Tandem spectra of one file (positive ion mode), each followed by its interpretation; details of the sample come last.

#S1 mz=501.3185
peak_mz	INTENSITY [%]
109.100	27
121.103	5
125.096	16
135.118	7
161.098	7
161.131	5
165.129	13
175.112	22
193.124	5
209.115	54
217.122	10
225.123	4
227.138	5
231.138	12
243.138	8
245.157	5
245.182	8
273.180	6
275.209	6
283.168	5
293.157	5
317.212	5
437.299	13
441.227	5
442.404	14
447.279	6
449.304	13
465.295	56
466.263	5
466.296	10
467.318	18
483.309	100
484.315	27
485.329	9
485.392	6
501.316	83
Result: Ion formula probably C30H45O6+. This ion alone may not settle the call. Estimated probability 0.81. Elutes at 363 s.
Peak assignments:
501.316: C30H45O6+ (precursor)
483.309: C30H43O5+ loss of H2O
465.295: C30H41O4+ loss of 2 H2O
283.168: C19H23O2+
243.138: C16H19O2+
231.138: C15H19O2+
217.122: C14H17O2+
125.096: C8H13O+
109.100: C8H13+

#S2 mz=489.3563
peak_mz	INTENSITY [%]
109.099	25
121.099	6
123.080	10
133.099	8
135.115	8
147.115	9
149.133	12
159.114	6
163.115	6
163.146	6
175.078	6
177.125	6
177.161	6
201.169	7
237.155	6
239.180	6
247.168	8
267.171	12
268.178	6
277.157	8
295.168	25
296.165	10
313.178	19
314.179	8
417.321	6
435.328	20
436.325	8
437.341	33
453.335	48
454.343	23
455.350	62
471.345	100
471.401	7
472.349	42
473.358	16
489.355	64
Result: The ion is C30H49O5+. Elutes at 363 s.

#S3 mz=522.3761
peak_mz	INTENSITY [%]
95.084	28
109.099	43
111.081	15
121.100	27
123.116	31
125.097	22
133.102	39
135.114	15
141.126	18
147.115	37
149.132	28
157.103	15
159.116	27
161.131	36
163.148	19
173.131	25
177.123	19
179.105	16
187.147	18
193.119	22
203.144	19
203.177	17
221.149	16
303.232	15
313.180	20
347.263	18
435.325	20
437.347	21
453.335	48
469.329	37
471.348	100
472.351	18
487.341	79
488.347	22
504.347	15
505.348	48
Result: The ion is C30H52NO6+. Elutes at 369 s.

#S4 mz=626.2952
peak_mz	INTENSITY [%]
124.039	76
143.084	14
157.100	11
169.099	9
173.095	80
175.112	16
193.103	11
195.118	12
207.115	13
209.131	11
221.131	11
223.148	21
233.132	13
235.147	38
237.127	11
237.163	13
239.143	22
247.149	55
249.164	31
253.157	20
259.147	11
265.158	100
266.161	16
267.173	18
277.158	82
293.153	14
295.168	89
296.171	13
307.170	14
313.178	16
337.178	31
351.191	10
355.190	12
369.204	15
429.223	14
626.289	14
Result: C34H44NO10+; most likely C34H43NO10 as [M+H]+. No structure assigned. Class: Carboxylic acids and derivatives. Estimated probability 0.88. Elutes at 369 s.
Peak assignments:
626.289: C34H44NO10+ (precursor)
429.223: C25H33O6+ loss of C9H11NO4
369.204: C23H29O4+
355.190: C22H27O4+
337.178: C22H25O3+
313.178: C20H25O3+
295.168: C20H23O2+
293.153: C20H21O2+
277.158: C20H21O+
267.173: C19H23O+
265.158: C19H21O+
259.147: C20H19+
253.157: C18H21O+
249.164: C19H21+
239.143: C17H19O+
237.163: C18H21+
237.127: C17H17O+
235.147: C18H19+
233.132: C18H17+
223.148: C17H19+
221.131: C17H17+
209.131: C16H17+
207.115: C16H15+
173.095: C12H13O+
157.100: C12H13+
143.084: C11H11+
124.039: C6H6NO2+

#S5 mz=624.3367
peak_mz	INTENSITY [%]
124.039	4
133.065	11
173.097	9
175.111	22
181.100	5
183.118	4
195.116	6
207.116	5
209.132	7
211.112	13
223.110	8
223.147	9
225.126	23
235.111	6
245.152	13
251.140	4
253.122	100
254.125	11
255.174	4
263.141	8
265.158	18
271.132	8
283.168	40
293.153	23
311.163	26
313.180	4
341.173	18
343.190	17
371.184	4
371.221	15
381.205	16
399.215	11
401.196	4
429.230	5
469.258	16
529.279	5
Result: C32H50NO11+; most likely C32H46O11 as [M+NH4]+. No structure assigned. Estimated probability 0.89. Elutes at 374 s.
Peak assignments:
529.279: C30H41O8+ loss of C2H9NO3
429.230: C18H37O11+ loss of C14H13N
401.196: C23H29O6+
399.215: C24H31O5+
371.221: C23H31O4+
371.184: C22H27O5+
343.190: C21H27O4+
341.173: C21H25O4+
313.180: C20H25O3+
311.163: C20H23O3+
293.153: C20H21O2+
283.168: C19H23O2+
271.132: C17H19O3+
265.158: C19H21O+
263.141: C19H19O+
253.122: C17H17O2+
251.140: C18H19O+
245.152: C16H21O2+
235.111: C17H15O+
225.126: C16H17O+
223.147: C17H19+
223.110: C16H15O+
211.112: C15H15O+
209.132: C16H17+
207.116: C16H15+
195.116: C15H15+
181.100: C14H13+
175.111: C12H15O+
133.065: C9H9O+

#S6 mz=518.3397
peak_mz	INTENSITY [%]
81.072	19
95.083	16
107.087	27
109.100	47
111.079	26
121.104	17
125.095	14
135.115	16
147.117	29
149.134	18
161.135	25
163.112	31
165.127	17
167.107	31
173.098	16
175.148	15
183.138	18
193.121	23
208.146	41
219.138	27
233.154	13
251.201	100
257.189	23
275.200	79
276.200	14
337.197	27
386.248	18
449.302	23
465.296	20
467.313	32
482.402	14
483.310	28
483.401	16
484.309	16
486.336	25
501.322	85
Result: Low-mass fragments fit 167.107 C10H15O2+, 165.127 C11H17O+, 163.112 C11H15O+, 147.117 C11H15+. Formula: undetermined. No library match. Elutes at 386 s.

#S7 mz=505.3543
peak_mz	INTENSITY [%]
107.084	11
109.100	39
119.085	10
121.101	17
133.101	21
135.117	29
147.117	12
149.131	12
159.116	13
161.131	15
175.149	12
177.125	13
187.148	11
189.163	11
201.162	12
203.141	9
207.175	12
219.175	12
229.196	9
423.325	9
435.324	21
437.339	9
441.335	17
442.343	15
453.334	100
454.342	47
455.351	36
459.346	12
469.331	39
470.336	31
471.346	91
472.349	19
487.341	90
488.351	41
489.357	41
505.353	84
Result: Ion formula probably C30H49O6+. Elutes at 389 s.

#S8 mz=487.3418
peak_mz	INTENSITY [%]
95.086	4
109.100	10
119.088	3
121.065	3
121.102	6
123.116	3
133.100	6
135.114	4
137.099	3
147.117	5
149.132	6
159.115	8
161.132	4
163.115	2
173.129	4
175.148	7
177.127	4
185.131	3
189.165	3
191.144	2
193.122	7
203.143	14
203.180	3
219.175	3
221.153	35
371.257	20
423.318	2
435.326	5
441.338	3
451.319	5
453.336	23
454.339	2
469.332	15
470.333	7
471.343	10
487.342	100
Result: Ion formula probably C30H47O5+. A better scan would help confirm this. Estimated probability 0.86. Elutes at 389 s.
Peak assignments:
487.342: C30H47O5+ (precursor)
451.319: C30H43O3+ loss of 2 H2O
371.257: C24H35O3+ loss of C6H12O2
221.153: C14H21O2+
203.143: C14H19O+
193.122: C12H17O2+
185.131: C14H17+
177.127: C12H17O+
175.148: C13H19+
123.116: C9H15+
121.065: C8H9O+
109.100: C8H13+
95.086: C7H11+

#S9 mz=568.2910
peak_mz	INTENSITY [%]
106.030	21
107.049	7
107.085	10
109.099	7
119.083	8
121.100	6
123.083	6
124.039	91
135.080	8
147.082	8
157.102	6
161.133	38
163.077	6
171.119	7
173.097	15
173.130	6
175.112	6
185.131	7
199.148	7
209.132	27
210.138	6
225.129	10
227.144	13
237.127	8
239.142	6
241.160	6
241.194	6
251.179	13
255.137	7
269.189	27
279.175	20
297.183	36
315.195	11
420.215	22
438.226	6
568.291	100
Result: Ion formula probably C32H42NO8+. A better scan would help confirm this. Estimated probability 0.86. Elutes at 390 s.
Peak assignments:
568.291: C32H42NO8+ (precursor)
438.226: C26H32NO5+ loss of C6H10O3
420.215: C26H30NO4+ loss of C6H12O4
315.195: C20H27O3+
297.183: C20H25O2+
269.189: C19H25O+
255.137: C17H19O2+
251.179: C19H23+
241.194: C18H25+
239.142: C17H19O+
237.127: C17H17O+
209.132: C16H17+
199.148: C15H19+
185.131: C14H17+
135.080: C9H11O+
124.039: C6H6NO2+
107.085: C8H11+
107.049: C7H7O+
Structure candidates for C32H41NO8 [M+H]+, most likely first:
CC(=O)OC1(C)C(OC(=O)C(C)C)C(OC(=O)c2cccnc2)C2(C)C(C)=CCCC2C1(C)CCC1=CC(=O)OC1 (in silico) (8%)
CCCC(=O)OC1C(C)CC2(OC(C)=O)C(=O)C(C)=CC3C(CCC4(CO4)C(OC(=O)c4cccnc4)C12)C3(C)C (in silico) (4%)
other (88%)

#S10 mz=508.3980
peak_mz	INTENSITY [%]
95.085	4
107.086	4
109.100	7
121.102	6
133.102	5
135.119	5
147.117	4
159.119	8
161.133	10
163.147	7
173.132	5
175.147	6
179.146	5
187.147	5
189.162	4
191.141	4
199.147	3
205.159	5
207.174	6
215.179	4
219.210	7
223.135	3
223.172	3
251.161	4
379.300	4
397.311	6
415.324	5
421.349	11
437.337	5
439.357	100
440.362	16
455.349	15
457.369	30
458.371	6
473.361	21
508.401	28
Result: C30H54NO5+; most likely C30H50O5 as [M+NH4]+. No structure assigned. Elutes at 393 s.

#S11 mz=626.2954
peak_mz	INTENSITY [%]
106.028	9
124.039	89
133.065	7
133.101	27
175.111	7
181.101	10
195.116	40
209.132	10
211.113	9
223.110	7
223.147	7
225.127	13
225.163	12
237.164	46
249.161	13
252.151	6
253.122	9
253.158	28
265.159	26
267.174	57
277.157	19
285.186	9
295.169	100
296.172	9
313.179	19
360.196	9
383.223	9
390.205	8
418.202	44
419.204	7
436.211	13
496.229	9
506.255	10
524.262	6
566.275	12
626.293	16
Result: Ion formula probably C34H44NO10+. Estimated probability 0.75. Elutes at 396 s.
Peak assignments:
626.293: C34H44NO10+ (precursor)
566.275: C32H40NO8+ loss of C2H4O2
524.262: C30H38NO7+ loss of C4H6O3
496.229: C28H34NO7+ loss of C6H10O3
436.211: C26H30NO5+ loss of C8H14O5
418.202: C26H28NO4+
390.205: C25H28NO3+
313.179: C20H25O3+
295.169: C20H23O2+
277.157: C20H21O+
267.174: C19H23O+
265.159: C19H21O+
253.158: C18H21O+
253.122: C17H17O2+
249.161: C19H21+
237.164: C18H21+
225.163: C17H21+
225.127: C16H17O+
223.147: C17H19+
223.110: C16H15O+
209.132: C16H17+
195.116: C15H15+
181.101: C14H13+
175.111: C12H15O+
133.065: C9H9O+
124.039: C6H6NO2+
106.028: C6H4NO+

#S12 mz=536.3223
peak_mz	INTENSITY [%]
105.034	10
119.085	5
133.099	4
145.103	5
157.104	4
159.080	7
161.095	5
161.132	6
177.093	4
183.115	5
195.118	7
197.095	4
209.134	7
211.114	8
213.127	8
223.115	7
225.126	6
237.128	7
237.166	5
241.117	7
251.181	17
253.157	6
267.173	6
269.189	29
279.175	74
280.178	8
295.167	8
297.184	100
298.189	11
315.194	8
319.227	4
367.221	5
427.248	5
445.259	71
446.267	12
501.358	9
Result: Losses from the precursor: C3H9NO2 to 445.259. Formula: undetermined. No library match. Elutes at 397 s.

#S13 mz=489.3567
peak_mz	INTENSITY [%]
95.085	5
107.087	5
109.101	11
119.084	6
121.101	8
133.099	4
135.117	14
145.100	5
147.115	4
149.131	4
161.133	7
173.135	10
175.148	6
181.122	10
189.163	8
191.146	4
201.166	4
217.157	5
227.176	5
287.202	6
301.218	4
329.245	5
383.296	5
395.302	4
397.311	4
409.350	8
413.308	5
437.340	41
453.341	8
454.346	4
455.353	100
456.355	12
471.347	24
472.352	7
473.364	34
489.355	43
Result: The ion is C30H49O5+. Elutes at 400 s.

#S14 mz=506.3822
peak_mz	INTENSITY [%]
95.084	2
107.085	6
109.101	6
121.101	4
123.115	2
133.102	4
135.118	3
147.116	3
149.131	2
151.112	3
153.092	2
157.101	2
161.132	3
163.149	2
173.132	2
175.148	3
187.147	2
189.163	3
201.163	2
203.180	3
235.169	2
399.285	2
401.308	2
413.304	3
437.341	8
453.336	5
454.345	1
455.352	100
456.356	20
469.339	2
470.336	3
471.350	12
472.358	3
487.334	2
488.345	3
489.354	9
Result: Ion formula probably C30H52NO5+. A better scan would help confirm this. Elutes at 401 s.

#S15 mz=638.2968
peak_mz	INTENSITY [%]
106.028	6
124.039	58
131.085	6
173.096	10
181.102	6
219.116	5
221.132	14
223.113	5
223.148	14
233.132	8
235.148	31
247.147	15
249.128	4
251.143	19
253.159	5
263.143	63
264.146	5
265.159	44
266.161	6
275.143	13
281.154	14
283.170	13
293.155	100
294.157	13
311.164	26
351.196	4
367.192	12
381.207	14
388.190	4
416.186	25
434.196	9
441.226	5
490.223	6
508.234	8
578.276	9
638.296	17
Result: Ion formula probably C35H44NO10+. Estimated probability 0.79. Elutes at 403 s.
Peak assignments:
638.296: C35H44NO10+ (precursor)
508.234: C29H34NO7+ loss of C6H10O3
490.223: C29H32NO6+ loss of C6H12O4
441.226: C26H33O6+ loss of C9H11NO4
434.196: C26H28NO5+
416.186: C26H26NO4+
388.190: C25H26NO3+
381.207: C27H27NO+•
367.192: C26H25NO+•
311.164: C20H23O3+
281.154: C19H21O2+
265.159: C19H21O+
263.143: C19H19O+
251.143: C18H19O+
249.128: C18H17O+
247.147: C19H19+
235.148: C18H19+
233.132: C18H17+
223.148: C17H19+
221.132: C17H17+
219.116: C17H15+
173.096: C12H13O+
131.085: C10H11+
124.039: C6H6NO2+
106.028: C6H4NO+

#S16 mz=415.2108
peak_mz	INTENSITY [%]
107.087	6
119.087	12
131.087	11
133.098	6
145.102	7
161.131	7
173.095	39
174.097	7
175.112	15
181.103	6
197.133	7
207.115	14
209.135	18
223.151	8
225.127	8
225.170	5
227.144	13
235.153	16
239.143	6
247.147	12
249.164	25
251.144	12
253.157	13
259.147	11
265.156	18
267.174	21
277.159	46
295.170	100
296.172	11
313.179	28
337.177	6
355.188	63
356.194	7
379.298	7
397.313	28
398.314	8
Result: The ion is C24H31O6+. Class: Prenol lipids. Estimated probability 0.95. Elutes at 403 s.
Peak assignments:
355.188: C22H27O4+ loss of C2H4O2
337.177: C22H25O3+ loss of C2H6O3
313.179: C20H25O3+ loss of C4H6O3
277.159: C20H21O+ loss of C4H10O5
267.174: C19H23O+ loss of C5H8O5
253.157: C18H21O+ loss of C6H10O5
249.164: C19H21+ loss of C5H10O6
247.147: C19H19+ loss of C5H12O6
239.143: C17H19O+ loss of C7H12O5
235.153: C11H23O5+ loss of C13H8O
225.127: C16H17O+ loss of C8H14O5
207.115: C16H15+
175.112: C12H15O+
173.095: C12H13O+

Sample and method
Organism or sample type: Euphorbia myrsinites
MS platform: Maxis II q-TOF
Preparation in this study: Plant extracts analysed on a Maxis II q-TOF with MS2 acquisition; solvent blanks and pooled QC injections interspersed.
Study: Various plant parts
MassIVE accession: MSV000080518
